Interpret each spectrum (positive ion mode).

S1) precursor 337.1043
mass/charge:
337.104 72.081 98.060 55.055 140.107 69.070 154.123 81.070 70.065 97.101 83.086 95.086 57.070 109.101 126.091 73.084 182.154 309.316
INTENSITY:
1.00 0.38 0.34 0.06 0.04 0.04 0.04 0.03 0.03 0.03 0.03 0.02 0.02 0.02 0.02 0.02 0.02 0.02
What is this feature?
Tentative composition C18H18NaO5+. This spectrum alone may not be enough to confirm it. It comes off at 535 s.

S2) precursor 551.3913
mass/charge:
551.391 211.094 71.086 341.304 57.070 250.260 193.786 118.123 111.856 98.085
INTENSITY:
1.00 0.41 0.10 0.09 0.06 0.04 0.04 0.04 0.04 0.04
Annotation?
Tentative composition C30H56NaO7+. It comes off at 536 s.
Peak formulas, by exact mass: 57.070 = C4H9+; 71.086 = C5H11+; 211.094 = C9H16NaO4+; 341.304 = C21H41O3+; 551.391 = precursor

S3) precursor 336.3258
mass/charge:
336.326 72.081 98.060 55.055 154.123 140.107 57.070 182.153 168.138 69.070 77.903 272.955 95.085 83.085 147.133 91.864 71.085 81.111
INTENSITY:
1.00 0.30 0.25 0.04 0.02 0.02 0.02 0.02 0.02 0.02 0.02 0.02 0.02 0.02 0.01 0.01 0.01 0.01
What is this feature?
Likely formula C22H41NO ([M+H]+, ion C22H42NO+). It comes off at 536 s.
Peak formulas, by exact mass: 55.055 = C4H7+; 57.070 = C4H9+; 69.070 = C5H9+; 71.085 = C5H11+; 72.081 = C4H10N+; 83.085 = C6H11+; 95.085 = C7H11+; 98.060 = C5H8NO+; 140.107 = C8H14NO+; 154.123 = C9H16NO+; 168.138 = C10H18NO+; 182.153 = C11H20NO+; 336.326 = precursor

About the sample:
Source given for the study: environmental samples
Mass spectrometer: Q Exactive
This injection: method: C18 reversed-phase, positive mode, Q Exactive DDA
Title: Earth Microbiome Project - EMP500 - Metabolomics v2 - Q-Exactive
